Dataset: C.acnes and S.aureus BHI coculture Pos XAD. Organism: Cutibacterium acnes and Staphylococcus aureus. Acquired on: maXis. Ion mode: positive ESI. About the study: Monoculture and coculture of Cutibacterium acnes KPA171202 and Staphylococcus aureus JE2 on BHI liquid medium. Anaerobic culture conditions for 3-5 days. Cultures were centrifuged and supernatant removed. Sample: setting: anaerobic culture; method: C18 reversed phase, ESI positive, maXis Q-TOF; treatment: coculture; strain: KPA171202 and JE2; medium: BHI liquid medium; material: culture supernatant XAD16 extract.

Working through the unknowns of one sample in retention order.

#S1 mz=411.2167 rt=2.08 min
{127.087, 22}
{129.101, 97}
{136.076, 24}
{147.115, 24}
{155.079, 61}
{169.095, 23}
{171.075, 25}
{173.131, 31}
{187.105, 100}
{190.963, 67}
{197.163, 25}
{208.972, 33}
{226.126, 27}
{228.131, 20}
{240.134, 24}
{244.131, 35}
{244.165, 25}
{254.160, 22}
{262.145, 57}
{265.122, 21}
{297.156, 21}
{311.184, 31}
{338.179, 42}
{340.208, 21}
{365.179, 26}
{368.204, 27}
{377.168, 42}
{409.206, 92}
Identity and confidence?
Fragments with one fitting formula: 171.075 C7H11N2O3+, 136.076 C8H10NO+. Commonly read as 136.076 (tyrosine immonium), though other structures fit.

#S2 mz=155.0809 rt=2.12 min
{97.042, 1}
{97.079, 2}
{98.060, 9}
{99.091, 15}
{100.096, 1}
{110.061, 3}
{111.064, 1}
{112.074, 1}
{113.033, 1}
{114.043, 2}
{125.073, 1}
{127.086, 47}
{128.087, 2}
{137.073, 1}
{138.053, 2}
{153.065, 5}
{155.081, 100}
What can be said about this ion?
[M+H]+ of C7H10N2O2; probably Cyclo-prolylglycine, O=C1NCC(=O)N2CCCC12 or a near isomer. Class: Carboxylic acids and derivatives.
Structure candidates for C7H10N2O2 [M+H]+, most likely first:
- Cyclo-prolylglycine, O=C1NCC(=O)N2CCCC12 (0.87)
- 1-prop-2-enylpiperazine-2,5-dione, C=CCN1CC(=O)NCC1=O (0.04)
- not listed (0.09)
Fragment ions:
- m/z 155.081 C7H11N2O2+ (precursor)
- m/z 127.086 C6H11N2O+
- m/z 99.091 C5H11N2+
- m/z 98.060 C5H8NO+

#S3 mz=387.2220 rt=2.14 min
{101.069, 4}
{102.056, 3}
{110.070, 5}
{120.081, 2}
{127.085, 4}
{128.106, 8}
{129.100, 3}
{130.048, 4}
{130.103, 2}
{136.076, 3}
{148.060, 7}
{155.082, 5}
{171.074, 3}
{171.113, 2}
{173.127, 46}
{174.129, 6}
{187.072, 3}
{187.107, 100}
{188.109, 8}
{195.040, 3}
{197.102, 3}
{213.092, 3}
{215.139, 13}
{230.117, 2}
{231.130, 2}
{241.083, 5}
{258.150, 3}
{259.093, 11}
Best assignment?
Ion formula probably C17H31N4O6+.
Fragment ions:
- m/z 215.139 C10H19N2O3+
- m/z 187.107 C8H15N2O3+
- m/z 173.127 C8H17N2O2+
- m/z 155.082 C7H11N2O2+
- m/z 148.060 C5H10NO4+
- m/z 128.106 C7H14NO+
- m/z 110.070 C5H8N3+

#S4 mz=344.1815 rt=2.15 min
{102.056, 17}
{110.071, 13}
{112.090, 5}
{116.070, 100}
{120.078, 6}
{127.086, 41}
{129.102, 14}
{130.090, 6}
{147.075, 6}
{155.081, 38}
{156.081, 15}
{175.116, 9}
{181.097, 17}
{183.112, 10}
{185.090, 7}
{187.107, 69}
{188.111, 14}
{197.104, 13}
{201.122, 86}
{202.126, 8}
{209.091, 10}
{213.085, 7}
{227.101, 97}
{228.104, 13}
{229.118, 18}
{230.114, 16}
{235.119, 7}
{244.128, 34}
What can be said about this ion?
Ion formula probably C15H26N3O6+.
Fragment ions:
- m/z 244.128 C10H18N3O4+
- m/z 229.118 C10H17N2O4+
- m/z 227.101 C10H15N2O4+
- m/z 213.085 C9H13N2O4+
- m/z 209.091 C10H13N2O3+
- m/z 201.122 C9H17N2O3+
- m/z 197.104 C10H15NO3+•
- m/z 187.107 C8H15N2O3+
- m/z 185.090 C8H13N2O3+
- m/z 183.112 C9H15N2O2+
- m/z 181.097 C9H13N2O2+
- m/z 156.081 C11H10N+
- m/z 155.081 C7H11N2O2+
- m/z 129.102 C6H13N2O+
- m/z 127.086 C6H11N2O+
- m/z 116.070 C5H10NO2+
- m/z 110.071 C5H8N3+

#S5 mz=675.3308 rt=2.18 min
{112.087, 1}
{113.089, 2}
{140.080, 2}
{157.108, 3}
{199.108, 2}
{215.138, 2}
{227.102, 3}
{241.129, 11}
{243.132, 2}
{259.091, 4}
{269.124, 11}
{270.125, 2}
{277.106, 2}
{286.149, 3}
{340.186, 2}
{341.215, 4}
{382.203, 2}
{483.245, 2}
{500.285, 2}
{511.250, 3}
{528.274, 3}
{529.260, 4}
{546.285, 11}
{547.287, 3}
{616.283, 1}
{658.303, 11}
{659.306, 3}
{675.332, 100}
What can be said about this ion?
Likely formula C27H46N8O12 ([M+H]+, ion C27H47N8O12+).
Structure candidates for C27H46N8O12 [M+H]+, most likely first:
- CC(C)CC(NC(=O)C(CCC(=O)O)NC(=O)C(N)CCCN=C(N)N)C(=O)NC(CCC(=O)O)C(=O)NC(CCC(=O)O)C(=O)O (0.16)
- CCC(C)C(NC(=O)C(CCC(=O)O)NC(=O)C(N)CCCNC(=N)N)C(=O)NC(CCC(=O)O)C(=O)NC(CCC(=O)O)C(=O)O (in silico) (0.05)
- not listed (0.79)
Fragment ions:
- m/z 675.332 C27H47N8O12+ (precursor)
- m/z 658.303 C27H44N7O12+
- m/z 616.283 C26H42N5O12+
- m/z 546.285 C22H40N7O9+
- m/z 483.245 C22H35N4O8+
- m/z 382.203 C12H28N7O7+
- m/z 241.129 C10H17N4O3+
- m/z 215.138 C10H19N2O3+
- m/z 199.108 C9H15N2O3+
- m/z 157.108 C6H13N4O+
- m/z 140.080 C6H10N3O+
- m/z 112.087 C5H10N3+

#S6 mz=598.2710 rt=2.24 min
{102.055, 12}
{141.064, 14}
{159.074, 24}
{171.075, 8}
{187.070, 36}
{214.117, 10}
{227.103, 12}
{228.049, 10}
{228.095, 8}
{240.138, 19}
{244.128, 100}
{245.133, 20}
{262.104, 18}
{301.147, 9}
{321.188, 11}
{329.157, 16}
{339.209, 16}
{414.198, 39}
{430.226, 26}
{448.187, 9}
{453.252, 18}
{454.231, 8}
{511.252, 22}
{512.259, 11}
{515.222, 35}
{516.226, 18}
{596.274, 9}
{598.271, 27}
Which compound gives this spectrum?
Fragments with one fitting formula: 171.075 C7H11N2O3+, 102.055 C4H8NO2+.

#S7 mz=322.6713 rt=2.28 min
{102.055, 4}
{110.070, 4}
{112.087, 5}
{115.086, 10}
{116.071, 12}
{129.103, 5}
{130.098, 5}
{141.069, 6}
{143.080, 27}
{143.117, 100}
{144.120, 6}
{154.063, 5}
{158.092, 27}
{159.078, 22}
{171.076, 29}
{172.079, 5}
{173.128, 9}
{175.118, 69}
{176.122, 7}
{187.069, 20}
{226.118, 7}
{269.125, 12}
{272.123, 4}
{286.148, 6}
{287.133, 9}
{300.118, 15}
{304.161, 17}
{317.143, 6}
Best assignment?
Fragments with one fitting formula: 116.071 C5H10NO2+, 115.086 C5H11N2O+.

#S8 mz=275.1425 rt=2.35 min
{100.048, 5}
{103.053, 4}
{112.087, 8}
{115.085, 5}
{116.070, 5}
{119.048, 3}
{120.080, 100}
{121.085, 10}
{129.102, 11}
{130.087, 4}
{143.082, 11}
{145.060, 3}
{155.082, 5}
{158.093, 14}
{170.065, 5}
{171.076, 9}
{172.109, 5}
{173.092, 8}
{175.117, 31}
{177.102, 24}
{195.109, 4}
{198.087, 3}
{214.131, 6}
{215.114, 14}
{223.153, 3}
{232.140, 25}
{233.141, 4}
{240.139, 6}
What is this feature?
Fragments with one fitting formula: 171.076 C7H11N2O3+, 129.102 C6H13N2O+, 116.070 C5H10NO2+.

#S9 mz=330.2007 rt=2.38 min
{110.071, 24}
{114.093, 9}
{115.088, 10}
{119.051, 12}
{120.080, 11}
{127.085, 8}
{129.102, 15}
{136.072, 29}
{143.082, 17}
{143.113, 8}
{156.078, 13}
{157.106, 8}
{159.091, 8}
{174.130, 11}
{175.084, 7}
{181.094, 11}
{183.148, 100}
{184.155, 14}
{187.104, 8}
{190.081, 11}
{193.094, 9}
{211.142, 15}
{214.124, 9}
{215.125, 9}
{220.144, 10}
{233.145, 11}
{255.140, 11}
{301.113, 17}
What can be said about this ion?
Likely formula C15H27N3O5 ([M+H]+, ion C15H28N3O5+). A better scan would help confirm this.
Fragment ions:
- m/z 220.144 C12H18N3O+
- m/z 211.142 C11H19N2O2+
- m/z 190.081 C6H12N3O4+
- m/z 183.148 C10H19N2O+
- m/z 159.091 C10H11N2+
- m/z 143.082 C6H11N2O2+
- m/z 136.072 C3H10N3O3+
- m/z 129.102 C6H13N2O+
- m/z 127.085 C6H11N2O+
- m/z 120.080 C8H10N+
- m/z 110.071 C5H8N3+

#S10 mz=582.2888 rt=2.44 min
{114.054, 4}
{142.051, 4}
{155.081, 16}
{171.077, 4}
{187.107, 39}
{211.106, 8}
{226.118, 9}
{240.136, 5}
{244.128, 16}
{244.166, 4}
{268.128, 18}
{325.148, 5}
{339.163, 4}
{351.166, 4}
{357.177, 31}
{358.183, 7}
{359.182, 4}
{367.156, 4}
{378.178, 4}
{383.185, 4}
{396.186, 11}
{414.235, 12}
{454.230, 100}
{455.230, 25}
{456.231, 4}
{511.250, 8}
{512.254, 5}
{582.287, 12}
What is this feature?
Likely formula C25H39N7O9 ([M+H]+, ion C25H40N7O9+).
Structure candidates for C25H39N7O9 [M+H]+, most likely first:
- CC(N)C(=O)NCC(=O)N1CCCC1C(=O)N1CC(O)CC1C(=O)NCC(=O)N1CCCC1C(=O)NC(C)C(=O)O (in silico) (0.16)
- not listed (0.84)
Fragment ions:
- m/z 582.287 C25H40N7O9+ (precursor)
- m/z 511.250 C22H35N6O8+
- m/z 454.230 C20H32N5O7+
- m/z 396.186 C17H26N5O6+
- m/z 226.118 C10H16N3O3+
- m/z 211.106 C10H15N2O3+
- m/z 187.107 C8H15N2O3+
- m/z 155.081 C7H11N2O2+

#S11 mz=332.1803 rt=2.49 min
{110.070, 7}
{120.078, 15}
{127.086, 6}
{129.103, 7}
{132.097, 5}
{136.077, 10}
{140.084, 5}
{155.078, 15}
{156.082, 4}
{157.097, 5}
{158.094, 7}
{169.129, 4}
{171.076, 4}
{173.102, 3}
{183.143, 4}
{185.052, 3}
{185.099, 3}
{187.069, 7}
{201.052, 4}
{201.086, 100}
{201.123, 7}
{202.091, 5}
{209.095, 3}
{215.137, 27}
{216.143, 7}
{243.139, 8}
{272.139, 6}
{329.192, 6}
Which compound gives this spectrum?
Ion formula probably C14H26N3O6+.
Fragment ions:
- m/z 215.137 C10H19N2O3+
- m/z 201.123 C9H17N2O3+
- m/z 201.086 C8H13N2O4+
- m/z 157.097 C7H13N2O2+
- m/z 129.103 C6H13N2O+
- m/z 127.086 C6H11N2O+
- m/z 110.070 C5H8N3+

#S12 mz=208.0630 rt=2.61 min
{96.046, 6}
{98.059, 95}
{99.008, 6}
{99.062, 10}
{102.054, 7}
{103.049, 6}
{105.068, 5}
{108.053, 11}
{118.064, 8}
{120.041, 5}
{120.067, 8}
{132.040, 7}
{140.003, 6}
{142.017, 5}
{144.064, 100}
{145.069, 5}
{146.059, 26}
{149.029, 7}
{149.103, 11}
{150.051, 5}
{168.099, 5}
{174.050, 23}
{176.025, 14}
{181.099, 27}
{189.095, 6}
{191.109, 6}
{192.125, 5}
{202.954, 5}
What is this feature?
Ion formula C7H14NO4S+; adduct and structure open. A better scan would help confirm this. Much of the strong signal is not assigned to this ion.

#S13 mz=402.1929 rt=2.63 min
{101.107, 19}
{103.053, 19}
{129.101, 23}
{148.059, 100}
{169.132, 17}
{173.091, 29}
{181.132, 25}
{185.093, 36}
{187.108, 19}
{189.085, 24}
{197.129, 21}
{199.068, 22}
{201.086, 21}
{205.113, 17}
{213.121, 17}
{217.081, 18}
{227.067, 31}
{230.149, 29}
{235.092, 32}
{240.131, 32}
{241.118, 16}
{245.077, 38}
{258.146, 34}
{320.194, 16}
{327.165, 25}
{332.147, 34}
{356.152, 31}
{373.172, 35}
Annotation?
Fragments with one fitting formula: 173.091 C7H13N2O3+, 103.053 C8H7+, 101.107 C5H13N2+.

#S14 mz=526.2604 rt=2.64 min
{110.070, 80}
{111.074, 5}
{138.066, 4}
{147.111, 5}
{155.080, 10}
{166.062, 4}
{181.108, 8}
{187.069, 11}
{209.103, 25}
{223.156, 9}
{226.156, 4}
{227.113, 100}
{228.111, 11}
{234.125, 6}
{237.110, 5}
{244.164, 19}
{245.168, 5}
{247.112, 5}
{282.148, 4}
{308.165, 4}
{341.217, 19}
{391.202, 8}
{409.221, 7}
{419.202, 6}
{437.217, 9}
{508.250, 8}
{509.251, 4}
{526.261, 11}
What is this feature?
Tentatively CC(C)CC(NC(=O)CNC(=O)C(N)CCC(=O)O)C(=O)NC(Cc1cnc[nH]1)C(=O)NC(C)C(=O)O or a related isomer (C22H35N7O8, [M+H]+). Class: Polypeptides.
Structure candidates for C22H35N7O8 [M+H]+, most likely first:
- CC(C)CC(NC(=O)CNC(=O)C(N)CCC(=O)O)C(=O)NC(Cc1cnc[nH]1)C(=O)NC(C)C(=O)O (0.24)
- CCC(C)C(NC(=O)CNC(=O)C(N)CCC(=O)O)C(=O)NC(Cc1cnc[nH]1)C(=O)NC(C)C(=O)O (in silico) (0.03)
- not listed (0.73)
Fragment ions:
- m/z 526.261 C22H36N7O8+ (precursor)
- m/z 508.250 C22H34N7O7+
- m/z 419.202 C19H27N6O5+
- m/z 282.148 C18H20NO2+
- m/z 247.112 C7H15N6O4+
- m/z 244.164 C11H22N3O3+
- m/z 237.110 C13H17O4+
- m/z 209.103 C9H13N4O2+
- m/z 187.069 C5H9N5O3+•
- m/z 181.108 C8H13N4O+
- m/z 138.066 C6H8N3O+
- m/z 110.070 C5H8N3+

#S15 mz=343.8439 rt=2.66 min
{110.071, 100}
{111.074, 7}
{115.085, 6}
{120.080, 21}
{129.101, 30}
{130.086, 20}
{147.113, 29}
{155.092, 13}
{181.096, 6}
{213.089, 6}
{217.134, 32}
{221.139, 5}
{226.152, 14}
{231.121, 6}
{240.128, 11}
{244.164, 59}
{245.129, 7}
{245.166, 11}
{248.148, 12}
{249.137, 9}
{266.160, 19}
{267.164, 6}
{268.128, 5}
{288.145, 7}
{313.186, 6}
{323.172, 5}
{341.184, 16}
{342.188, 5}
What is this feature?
Fragments with one fitting formula: 120.080 C8H10N+, 115.085 C5H11N2O+. Commonly read as 120.080 (phenylalanine immonium), though other structures fit.

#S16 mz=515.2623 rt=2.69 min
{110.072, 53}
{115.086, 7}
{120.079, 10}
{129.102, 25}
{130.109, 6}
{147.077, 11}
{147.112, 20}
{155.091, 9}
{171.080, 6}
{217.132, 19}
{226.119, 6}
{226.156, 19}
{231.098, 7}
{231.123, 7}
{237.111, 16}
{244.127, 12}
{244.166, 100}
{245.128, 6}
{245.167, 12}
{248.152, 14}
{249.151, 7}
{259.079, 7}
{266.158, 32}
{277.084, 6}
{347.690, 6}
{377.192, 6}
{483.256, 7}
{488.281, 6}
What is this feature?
Fragments with one fitting formula: 147.112 C6H15N2O2+, 120.079 C8H10N+, 115.086 C5H11N2O+.

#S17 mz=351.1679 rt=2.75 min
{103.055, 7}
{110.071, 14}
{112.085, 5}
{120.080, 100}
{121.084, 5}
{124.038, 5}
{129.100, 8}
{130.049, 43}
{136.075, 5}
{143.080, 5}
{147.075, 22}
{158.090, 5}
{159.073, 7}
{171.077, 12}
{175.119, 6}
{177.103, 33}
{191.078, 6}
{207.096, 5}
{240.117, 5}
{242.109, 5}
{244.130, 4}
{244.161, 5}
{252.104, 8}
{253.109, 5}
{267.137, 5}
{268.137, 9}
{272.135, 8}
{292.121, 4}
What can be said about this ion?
Tentatively Gly-Phe-Gln, NCC(=O)NC(Cc1ccccc1)C(=O)NC(CCC(N)=O)C(=O)O or a related isomer (C16H22N4O5, [M+H]+).
Structure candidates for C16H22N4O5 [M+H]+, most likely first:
- Gly-Phe-Gln, NCC(=O)NC(Cc1ccccc1)C(=O)NC(CCC(N)=O)C(=O)O (0.35)
- not listed (0.65)
Fragment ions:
- m/z 253.109 C14H13N4O+
- m/z 207.096 C7H15N2O5+
- m/z 177.103 C10H13N2O+
- m/z 175.119 C6H15N4O2+
- m/z 171.077 C7H11N2O3+
- m/z 136.075 C8H10NO+
- m/z 130.049 C5H8NO3+
- m/z 124.038 C6H6NO2+
- m/z 120.080 C8H10N+
- m/z 110.071 C5H8N3+

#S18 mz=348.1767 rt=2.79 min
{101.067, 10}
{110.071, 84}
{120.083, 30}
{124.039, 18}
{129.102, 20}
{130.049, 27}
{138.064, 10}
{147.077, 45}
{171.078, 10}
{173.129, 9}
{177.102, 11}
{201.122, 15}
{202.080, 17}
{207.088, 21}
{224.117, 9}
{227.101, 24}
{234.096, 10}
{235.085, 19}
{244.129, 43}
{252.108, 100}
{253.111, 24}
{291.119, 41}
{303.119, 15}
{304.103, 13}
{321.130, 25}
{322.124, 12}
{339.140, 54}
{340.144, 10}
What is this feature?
Losses from the precursor: C2H7N to 303.119. Fragments with one fitting formula: 130.049 C5H8NO3+, 129.102 C6H13N2O+, 124.039 C6H6NO2+.

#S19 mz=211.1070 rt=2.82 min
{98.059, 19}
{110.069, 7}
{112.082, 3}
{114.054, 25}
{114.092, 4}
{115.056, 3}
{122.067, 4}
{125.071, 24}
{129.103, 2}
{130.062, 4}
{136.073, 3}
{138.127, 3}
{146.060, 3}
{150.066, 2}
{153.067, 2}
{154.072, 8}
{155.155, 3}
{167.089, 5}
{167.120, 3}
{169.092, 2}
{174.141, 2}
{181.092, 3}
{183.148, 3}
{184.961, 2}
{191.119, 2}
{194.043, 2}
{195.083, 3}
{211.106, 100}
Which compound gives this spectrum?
Likely formula C10H14N2O3 ([M+H]+, ion C10H15N2O3+). A better scan would help confirm this.
Fragment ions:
- m/z 211.106 C10H15N2O3+ (precursor)
- m/z 154.072 C7H10N2O2+•
- m/z 146.060 C9H8NO+
- m/z 125.071 C6H9N2O+
- m/z 114.054 C5H8NO2+
- m/z 98.059 C5H8NO+
